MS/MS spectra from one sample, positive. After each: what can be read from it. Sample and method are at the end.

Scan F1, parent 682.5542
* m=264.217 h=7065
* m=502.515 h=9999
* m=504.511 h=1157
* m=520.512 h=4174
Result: Likely inorganic or metal-containing ion. Retention 41.9 min.

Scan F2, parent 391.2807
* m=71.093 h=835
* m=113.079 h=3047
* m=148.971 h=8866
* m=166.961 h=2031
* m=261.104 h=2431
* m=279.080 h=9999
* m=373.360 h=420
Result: Best ion formula, uncertain: C24H39O4+. This scan alone may not settle the call. Much of the strong signal is not assigned to this ion. Retention 41.6 min.

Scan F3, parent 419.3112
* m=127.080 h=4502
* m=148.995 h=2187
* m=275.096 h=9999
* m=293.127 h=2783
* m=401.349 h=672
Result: Best ion formula, uncertain: C26H43O4+. This scan alone may not settle the call. Much of the strong signal is not assigned to this ion. Retention 41.9 min.

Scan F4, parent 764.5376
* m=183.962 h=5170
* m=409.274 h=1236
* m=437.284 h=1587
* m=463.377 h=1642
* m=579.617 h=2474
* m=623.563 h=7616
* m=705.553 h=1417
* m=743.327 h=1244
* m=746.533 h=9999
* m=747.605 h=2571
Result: Best ion formula, uncertain: C40H79NO10P+. This scan alone may not settle the call. Retention 41.7 min.

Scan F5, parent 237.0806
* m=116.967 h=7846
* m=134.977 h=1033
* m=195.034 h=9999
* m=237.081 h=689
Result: Probably not a sample metabolite as such: calcium adduct ion, CaC8H21O3S+. Retention 41.7 min.

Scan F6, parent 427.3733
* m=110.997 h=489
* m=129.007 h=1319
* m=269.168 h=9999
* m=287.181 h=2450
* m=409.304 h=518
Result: Ion formula C26H51O4+; adduct and structure open. This scan alone may not settle the call. Much of the strong signal is not assigned to this ion. Retention 42.0 min.

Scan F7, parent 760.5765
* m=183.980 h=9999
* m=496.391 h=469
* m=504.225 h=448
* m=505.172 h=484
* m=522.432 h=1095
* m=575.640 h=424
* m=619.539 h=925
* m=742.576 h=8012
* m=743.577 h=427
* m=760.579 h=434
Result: Best ion formula, uncertain: C42H83NO8P+. Retention 41.9 min.

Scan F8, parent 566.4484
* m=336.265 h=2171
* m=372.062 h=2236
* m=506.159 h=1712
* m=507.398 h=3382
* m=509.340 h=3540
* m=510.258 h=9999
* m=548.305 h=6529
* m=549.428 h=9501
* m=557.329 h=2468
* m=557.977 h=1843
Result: Ion formula C30H65NO6P+; adduct and structure open. This scan alone may not settle the call. Retention 42.1 min.

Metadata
Organism or sample type: Homo sapiens
Mass spectrometer: LTQ Orbitrap Velos
This injection: method: lipidomics LC-MS/MS, positive mode, C18 column, LTQ Orbitrap Velos; treatment: pandemic H1N1 influenza virus (Cal04); material: cultured lung cells, lipid extract; strain: Calu-3; extract: MPLEx chloroform/methanol, organic phase (lipids); time: 24 h
Title: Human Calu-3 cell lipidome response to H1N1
Tags: omics, lipidomics, H7N9
